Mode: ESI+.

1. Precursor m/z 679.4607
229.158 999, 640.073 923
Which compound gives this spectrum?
Composition C33H68NaO12+; not identified further. This ion alone may not settle the call. Elutes at 16.7 min.

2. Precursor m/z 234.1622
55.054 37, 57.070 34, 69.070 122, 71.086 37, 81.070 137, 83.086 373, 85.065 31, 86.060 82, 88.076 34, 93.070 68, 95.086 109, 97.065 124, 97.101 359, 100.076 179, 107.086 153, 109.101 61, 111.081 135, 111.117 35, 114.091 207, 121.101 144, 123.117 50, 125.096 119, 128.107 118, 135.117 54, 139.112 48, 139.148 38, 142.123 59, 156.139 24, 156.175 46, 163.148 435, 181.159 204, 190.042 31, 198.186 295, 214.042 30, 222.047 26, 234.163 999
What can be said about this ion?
Best ion formula, uncertain: C12H25ClNO+. Elutes at 16.8 min.
Fragment ions: 55.054 C4H7+ (loss of C8H18ClNO); 57.070 C4H9+ (loss of C8H16ClNO); 69.070 C5H9+ (loss of C7H16ClNO); 71.086 C5H11+ (loss of C7H14ClNO); 81.070 C6H9+ (loss of C6H16ClNO); 83.086 C6H11+ (loss of C6H14ClNO); 85.065 C5H9O+ (loss of C7H16ClN); 86.060 C4H8NO+ (loss of C8H17Cl); 88.076 C4H10NO+ (loss of C8H15Cl); 93.070 C7H9+ (loss of C5H16ClNO); 95.086 C7H11+ (loss of C5H14ClNO); 97.065 C6H9O+ (loss of C6H16ClN); 97.101 C7H13+ (loss of C5H12ClNO); 100.076 C5H10NO+ (loss of C7H15Cl); 107.086 C8H11+ (loss of C4H14ClNO); 109.101 C8H13+ (loss of C4H12ClNO); 111.081 C7H11O+ (loss of C5H14ClN); 111.117 C8H15+ (loss of C4H10ClNO); 114.091 C6H12NO+ (loss of C6H13Cl); 121.101 C9H13+ (loss of C3H12ClNO); 123.117 C9H15+ (loss of C3H10ClNO); 125.096 C8H13O+ (loss of C4H12ClN); 128.107 C7H14NO+ (loss of C5H11Cl); 139.148 C10H19+ (loss of C2H6ClNO); 142.123 C8H16NO+ (loss of C4H9Cl); 156.139 C9H18NO+ (loss of C3H7Cl); 156.175 C10H22N+ (loss of C2H3ClO); 198.186 C12H24NO+ (loss of HCl); 234.163 C12H25ClNO+ precursor

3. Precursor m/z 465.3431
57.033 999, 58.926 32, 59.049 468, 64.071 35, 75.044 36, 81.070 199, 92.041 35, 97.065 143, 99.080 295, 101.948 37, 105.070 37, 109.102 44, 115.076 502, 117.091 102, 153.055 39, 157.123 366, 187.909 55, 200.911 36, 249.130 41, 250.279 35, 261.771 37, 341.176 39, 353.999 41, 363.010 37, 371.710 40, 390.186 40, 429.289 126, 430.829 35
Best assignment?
C24H49O8+; most likely C24H48O8 as [M+H]+. No structure assigned. Elutes at 16.8 min.
Possible structures (probability): C=CCOCC(C)OCC(C)OCC(C)OCC(C)OCC(C)OCC(C)OCC(C)O as [M+H]+ (in silico), p=16%; PPG (8), CC(O)COC(C)COC(C)COC(C)COC(C)COC(C)COC(C)COC(C)CO as [M+H-H2O]+, p=10%; none of these, p=74%
Fragment ions: 57.033 C3H5O+; 59.049 C3H7O+; 81.070 C6H9+; 97.065 C6H9O+; 99.080 C6H11O+; 109.102 C8H13+; 115.076 C6H11O2+; 117.091 C6H13O2+; 157.123 C9H17O2+

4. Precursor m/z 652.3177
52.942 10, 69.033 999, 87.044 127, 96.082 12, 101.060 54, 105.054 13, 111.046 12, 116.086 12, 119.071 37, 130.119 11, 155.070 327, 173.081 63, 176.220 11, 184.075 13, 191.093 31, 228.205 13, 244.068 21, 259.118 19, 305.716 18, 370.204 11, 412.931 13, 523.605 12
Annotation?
C29H50NO15+; most likely C29H46O15 as [M+NH4]+. No structure assigned. Elutes at 16.9 min.
Possible structures for C29H46O15 [M+NH4]+ (probability): COC(=O)CC(C)OC(=O)CC(C)OC(=O)CC(C)OC(=O)CC(C)OC(=O)CC(C)OC(=O)CC(C)OC(=O)CC(C)O (in silico), p=17%; none of these, p=83%
Fragment ions: 69.033 C4H5O+; 87.044 C4H7O2+; 101.060 C5H9O2+; 155.070 C8H11O3+; 173.081 C8H13O4+

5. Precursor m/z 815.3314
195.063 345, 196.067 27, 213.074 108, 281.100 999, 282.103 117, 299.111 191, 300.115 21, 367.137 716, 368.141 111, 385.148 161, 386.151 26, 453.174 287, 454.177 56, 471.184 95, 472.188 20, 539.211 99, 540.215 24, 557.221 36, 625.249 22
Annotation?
[M+Na]+ of C36H56O19, probably CC(O)CC(=O)OC(C)CC(=O)OC(C)CC(=O)OC(C)CC(=O)OC(C)CC(=O)OC(C)CC(=O)OC(C)CC(=O)OC(C)CC(=O)OC(C)CC(=O)O. Class: Carboxylic acids and derivatives. Elutes at 17.0 min.
Possible structures for C36H56O19 [M+Na]+ (probability): CC(O)CC(=O)OC(C)CC(=O)OC(C)CC(=O)OC(C)CC(=O)OC(C)CC(=O)OC(C)CC(=O)OC(C)CC(=O)OC(C)CC(=O)OC(C)CC(=O)O, p=79%; none of these, p=21%
Fragment ions: 195.063 C8H12NaO4+; 213.074 C8H14NaO5+; 281.100 C12H18NaO6+; 299.111 C12H20NaO7+; 367.137 C16H24NaO8+; 385.148 C16H26NaO9+; 453.174 C20H30NaO10+; 471.184 C20H32NaO11+; 539.211 C24H36NaO12+

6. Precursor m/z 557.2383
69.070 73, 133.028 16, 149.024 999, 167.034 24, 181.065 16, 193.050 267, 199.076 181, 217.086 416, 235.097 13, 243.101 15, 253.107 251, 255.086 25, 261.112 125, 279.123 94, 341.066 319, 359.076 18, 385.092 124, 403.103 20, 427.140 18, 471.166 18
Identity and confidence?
Best ion formula, uncertain: C30H37O10+. Elutes at 17.2 min.
Fragment ions: 69.070 C5H9+; 149.024 C8H5O3+; 193.050 C10H9O4+; 199.076 C13H11O2+; 217.086 C13H13O3+; 253.107 C13H17O5+; 261.112 C15H17O4+; 279.123 C15H19O5+; 341.066 C18H13O7+; 385.092 C20H17O8+ (loss of C10H20O2)

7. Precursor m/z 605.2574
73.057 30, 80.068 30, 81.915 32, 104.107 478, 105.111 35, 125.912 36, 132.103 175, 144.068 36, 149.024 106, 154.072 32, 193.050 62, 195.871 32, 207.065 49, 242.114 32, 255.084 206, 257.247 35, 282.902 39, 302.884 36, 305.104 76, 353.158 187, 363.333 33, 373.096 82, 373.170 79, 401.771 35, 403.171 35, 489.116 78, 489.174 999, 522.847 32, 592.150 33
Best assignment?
C29H42NaO12+; most likely C29H42O12 as [M+Na]+. No structure assigned. This scan alone may not settle the call. Elutes at 17.2 min.
Fragment ions: 149.024 C8H5O3+; 193.050 C10H9O4+; 207.065 C11H11O4+; 255.084 C10H16NaO6+; 353.158 C16H26NaO7+; 373.170 C14H29O11+; 489.174 C23H30NaO10+ (loss of C6H12O2)

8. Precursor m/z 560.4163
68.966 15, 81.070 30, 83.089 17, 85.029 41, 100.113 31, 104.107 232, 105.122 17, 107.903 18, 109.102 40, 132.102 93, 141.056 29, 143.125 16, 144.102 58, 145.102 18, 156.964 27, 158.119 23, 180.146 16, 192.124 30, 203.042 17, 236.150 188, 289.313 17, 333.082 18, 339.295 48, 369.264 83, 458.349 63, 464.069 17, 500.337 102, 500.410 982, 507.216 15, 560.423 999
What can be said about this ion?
Low-mass fragments fit 144.102 C7H14NO2+, 132.102 C6H14NO2+, 104.107 C5H14NO+. No confident formula. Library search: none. Elutes at 17.2 min.

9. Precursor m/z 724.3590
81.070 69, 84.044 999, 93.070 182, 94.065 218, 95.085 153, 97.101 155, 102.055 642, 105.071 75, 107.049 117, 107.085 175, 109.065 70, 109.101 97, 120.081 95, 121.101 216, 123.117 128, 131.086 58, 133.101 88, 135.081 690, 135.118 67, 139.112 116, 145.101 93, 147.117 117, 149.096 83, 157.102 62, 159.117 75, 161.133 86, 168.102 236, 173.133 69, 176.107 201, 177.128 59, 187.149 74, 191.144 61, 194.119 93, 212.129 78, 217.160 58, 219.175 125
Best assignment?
Low-mass fragments fit 168.102 C9H14NO2+, 161.133 C12H17+, 157.102 C12H13+, 149.096 C10H13O+, 147.117 C11H15+, 145.101 C11H13+, 139.112 C9H15O+, 135.081 C9H11O+, 133.101 C10H13+, 123.117 C9H15+, 121.101 C9H13+, 120.081 C8H10N+, 109.101 C8H13+, 109.065 C7H9O+, 107.085 C8H11+, 107.049 C7H7O+, 102.055 C4H8NO2+, 97.101 C7H13+, 95.085 C7H11+, 94.065 C6H8N+, 93.070 C7H9+, 84.044 C4H6NO+, 81.070 C6H9+. Tentative formulas, best first: C29H58NO19+ (score 0.22, explains 97%). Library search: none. Elutes at 17.3 min.

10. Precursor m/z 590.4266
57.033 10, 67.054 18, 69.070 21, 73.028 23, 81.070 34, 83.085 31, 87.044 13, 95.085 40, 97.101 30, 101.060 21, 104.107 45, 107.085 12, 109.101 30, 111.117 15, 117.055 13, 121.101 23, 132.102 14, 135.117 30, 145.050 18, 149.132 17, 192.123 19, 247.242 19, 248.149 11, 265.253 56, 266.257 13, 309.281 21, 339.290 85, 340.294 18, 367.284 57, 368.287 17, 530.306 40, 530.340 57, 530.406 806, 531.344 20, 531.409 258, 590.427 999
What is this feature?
Losses from the precursor: C2H4O2 to 530.406. Low-mass fragments fit 104.107 C5H14NO+. No confident formula. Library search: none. Elutes at 17.3 min.

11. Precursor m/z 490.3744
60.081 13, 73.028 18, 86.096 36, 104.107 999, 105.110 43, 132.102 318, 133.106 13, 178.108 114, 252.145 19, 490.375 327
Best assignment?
[M+H]+ of C26H51NO7; probably LDGCC 16:0, CCCCCCCCCCCCCCCC(=O)OCC(O)COC(OCC[N+](C)(C)C)C(=O)[O-] or a near isomer. Elutes at 17.4 min.
Possible structures for C26H51NO7 [M+H]+ (probability): LDGCC 16:0, CCCCCCCCCCCCCCCC(=O)OCC(O)COC(OCC[N+](C)(C)C)C(=O)[O-], p=83%; none of these, p=17%
Fragment ions: 104.107 C5H14NO+; 132.102 C6H14NO2+; 178.108 C7H16NO4+; 490.375 C26H52NO7+ precursor

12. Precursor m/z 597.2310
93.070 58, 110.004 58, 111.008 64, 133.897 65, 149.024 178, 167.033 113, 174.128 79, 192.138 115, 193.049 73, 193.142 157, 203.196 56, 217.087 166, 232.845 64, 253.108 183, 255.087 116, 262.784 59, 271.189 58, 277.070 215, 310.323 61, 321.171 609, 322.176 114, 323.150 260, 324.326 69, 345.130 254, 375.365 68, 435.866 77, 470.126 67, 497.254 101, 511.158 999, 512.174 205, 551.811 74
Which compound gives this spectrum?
C30H38NaO11+; most likely C30H38O11 as [M+Na]+. No structure assigned. This ion alone may not settle the call. Elutes at 17.4 min.
Fragment ions: 93.070 C7H9+; 111.008 C5H3O3+; 149.024 C8H5O3+; 167.033 C8H7O4+; 193.049 C10H9O4+; 217.087 C13H13O3+; 253.108 C13H17O5+; 255.087 C12H15O6+; 271.189 C13H28NaO4+; 277.070 C14H13O6+; 321.171 C18H25O5+; 323.150 C17H23O6+; 511.158 C25H28NaO10+ (loss of C5H10O)

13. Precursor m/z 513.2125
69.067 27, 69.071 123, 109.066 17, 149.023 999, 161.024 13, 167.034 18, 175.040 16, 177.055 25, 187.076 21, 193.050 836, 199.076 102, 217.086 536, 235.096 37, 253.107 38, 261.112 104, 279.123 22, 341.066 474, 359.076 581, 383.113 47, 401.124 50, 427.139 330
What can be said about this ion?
Best ion formula, uncertain: C28H33O9+. Elutes at 17.5 min.
Fragment ions: 69.071 C5H9+; 149.023 C8H5O3+; 193.050 C10H9O4+; 199.076 C13H11O2+; 217.086 C13H13O3+; 261.112 C15H17O4+; 341.066 C18H13O7+ (loss of C10H20O2); 359.076 C18H15O8+ (loss of C10H18O); 383.113 C21H19O7+ (loss of C7H14O2); 401.124 C21H21O8+ (loss of C7H12O); 427.139 C23H23O8+ (loss of C5H10O)

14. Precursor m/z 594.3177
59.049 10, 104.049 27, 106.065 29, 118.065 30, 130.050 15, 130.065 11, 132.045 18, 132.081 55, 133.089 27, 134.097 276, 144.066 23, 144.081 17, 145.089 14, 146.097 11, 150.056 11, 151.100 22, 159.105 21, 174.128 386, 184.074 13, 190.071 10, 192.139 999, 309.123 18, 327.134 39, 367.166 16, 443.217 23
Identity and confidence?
Low-mass fragments fit 174.128 C12H16N+, 134.097 C9H12N+, 132.081 C9H10N+. Tentative formulas, best first: C33H44N3O7+ (score 0.35, explains 98%). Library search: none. Elutes at 17.5 min.

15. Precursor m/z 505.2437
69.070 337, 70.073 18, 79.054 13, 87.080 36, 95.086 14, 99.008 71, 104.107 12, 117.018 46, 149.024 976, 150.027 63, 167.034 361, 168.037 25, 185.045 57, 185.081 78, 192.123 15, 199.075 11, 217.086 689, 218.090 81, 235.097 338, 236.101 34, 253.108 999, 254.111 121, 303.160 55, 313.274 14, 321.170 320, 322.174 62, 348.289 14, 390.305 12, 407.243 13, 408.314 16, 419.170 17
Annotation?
Best ion formula, uncertain: C27H37O9+. Elutes at 17.5 min.
Fragment ions: 69.070 C5H9+; 99.008 C4H3O3+; 117.018 C4H5O4+; 149.024 C8H5O3+; 167.034 C8H7O4+; 185.045 C8H9O5+; 185.081 C9H13O4+; 217.086 C13H13O3+; 235.097 C13H15O4+; 253.108 C13H17O5+; 303.160 C18H23O4+; 321.170 C18H25O5+ (loss of C9H12O4)

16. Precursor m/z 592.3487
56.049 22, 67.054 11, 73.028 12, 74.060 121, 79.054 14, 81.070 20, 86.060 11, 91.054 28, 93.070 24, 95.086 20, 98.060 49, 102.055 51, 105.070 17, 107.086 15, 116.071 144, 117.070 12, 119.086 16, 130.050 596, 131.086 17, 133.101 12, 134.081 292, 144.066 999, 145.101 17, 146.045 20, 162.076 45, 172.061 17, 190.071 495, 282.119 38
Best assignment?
Tentative formulas, best first: C32H50NO9+ (score 0.85, explains 96%). If C32H50NO9+: assigned ions: 190.071 C7H12NO5+, 162.076 C6H12NO4+. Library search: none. Elutes at 17.5 min.

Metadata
Source given for the study: environmental samples
Acquired on: Q Exactive
Preparation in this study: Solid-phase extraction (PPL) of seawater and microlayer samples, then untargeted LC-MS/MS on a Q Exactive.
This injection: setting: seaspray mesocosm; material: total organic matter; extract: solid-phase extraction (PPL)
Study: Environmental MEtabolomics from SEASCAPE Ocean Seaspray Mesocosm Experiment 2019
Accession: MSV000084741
